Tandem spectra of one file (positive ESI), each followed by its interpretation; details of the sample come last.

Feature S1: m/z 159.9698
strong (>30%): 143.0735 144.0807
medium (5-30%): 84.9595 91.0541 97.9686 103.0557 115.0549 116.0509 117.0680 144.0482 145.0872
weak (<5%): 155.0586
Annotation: No confident formula. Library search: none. RT 91 s.

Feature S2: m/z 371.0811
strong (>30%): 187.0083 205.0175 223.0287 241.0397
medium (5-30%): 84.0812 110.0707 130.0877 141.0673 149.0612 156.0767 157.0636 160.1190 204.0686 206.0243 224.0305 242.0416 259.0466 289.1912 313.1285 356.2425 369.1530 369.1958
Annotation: Small ions: 156.0767 C6H10N3O2+, 130.0877 C6H12NO2+, 84.0812 C5H10N+. Candidate ion formulas, none certain: C17H15N4O4S+ (score 0.38, explains 78%). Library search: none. RT 178 s.

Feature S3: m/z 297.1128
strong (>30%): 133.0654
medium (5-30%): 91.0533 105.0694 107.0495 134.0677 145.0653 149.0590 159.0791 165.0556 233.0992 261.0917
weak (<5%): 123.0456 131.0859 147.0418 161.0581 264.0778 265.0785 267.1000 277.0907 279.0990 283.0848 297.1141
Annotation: Composition C18H17O4+; not identified further. RT 232 s.
Assigned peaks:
297.1141 C18H17O4+ (precursor)
261.0917 C18H13O2+ loss of 2 H2O
165.0556 C9H9O3+
145.0653 C10H9O+
133.0654 C9H9O+
131.0859 C10H11+
107.0495 C7H7O+
105.0694 C8H9+
Possible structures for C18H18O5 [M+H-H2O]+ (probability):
24% 4-Hydroxyenterolactone, O=C1OCC(Cc2cccc(O)c2)C1Cc1ccc(O)c(O)c1
20% 5-Hydroxyenterolactone, O=C1OCC(Cc2cccc(O)c2)C1Cc1cc(O)cc(O)c1
9% 6-Hydroxyenterolactone, O=C1OCC(Cc2cccc(O)c2)C1Cc1cc(O)ccc1O
4% 2-Hydroxyenterolactone, O=C1OCC(Cc2cccc(O)c2)C1Cc1cccc(O)c1O
43% none of these

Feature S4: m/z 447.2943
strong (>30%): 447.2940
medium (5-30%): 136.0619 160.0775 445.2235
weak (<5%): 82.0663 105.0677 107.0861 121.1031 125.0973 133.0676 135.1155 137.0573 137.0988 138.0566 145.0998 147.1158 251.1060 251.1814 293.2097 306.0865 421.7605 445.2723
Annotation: Small ions: 125.0973 C8H13O+, 107.0861 C8H11+, 82.0663 C5H8N+. No confident formula. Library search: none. RT 277 s.

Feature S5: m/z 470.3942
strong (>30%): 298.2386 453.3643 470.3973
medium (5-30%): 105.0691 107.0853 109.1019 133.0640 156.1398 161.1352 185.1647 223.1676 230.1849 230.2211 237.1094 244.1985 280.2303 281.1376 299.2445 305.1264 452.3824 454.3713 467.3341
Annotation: Small ions: 156.1398 C9H18NO+, 109.1019 C8H13+, 107.0853 C8H11+. No confident formula. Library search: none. RT 291 s.

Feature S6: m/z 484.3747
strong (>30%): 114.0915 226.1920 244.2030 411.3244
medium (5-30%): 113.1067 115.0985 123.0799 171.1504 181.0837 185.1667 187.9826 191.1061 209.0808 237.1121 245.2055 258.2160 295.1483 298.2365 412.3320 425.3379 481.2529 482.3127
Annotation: Small ions: 171.1504 C9H19N2O+. Candidate ion formulas, none certain: C26H50N3O5+ (score 0.16, explains 72%). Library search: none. RT 299 s.

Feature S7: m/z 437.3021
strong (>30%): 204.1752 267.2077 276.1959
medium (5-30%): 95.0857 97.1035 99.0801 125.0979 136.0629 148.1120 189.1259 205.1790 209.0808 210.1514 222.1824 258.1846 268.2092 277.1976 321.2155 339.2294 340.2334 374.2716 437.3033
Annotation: Best ion formula, uncertain: C24H41N2O5+. RT 315 s.
Assigned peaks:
437.3033 C24H41N2O5+ (precursor)
374.2716 C23H36NO3+ loss of CH5NO2
339.2294 C18H31N2O4+ loss of C6H10O
276.1959 C17H26NO2+
267.2077 C15H27N2O2+
209.0808 C11H13O4+
204.1752 C14H22N+
148.1120 C10H14N+
136.0629 C7H8N2O+•
99.0801 C6H11O+
95.0857 C7H11+

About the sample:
Organism or sample type: Ceratotherium simum simum
Instrument: maXis
Preparation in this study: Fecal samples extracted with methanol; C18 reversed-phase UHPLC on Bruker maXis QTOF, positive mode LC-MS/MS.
Extract: methanol
Method: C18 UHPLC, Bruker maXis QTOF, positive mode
Material: feces
Data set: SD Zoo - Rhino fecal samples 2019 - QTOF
Tags: rhino, transition, fecal metabolome
MassIVE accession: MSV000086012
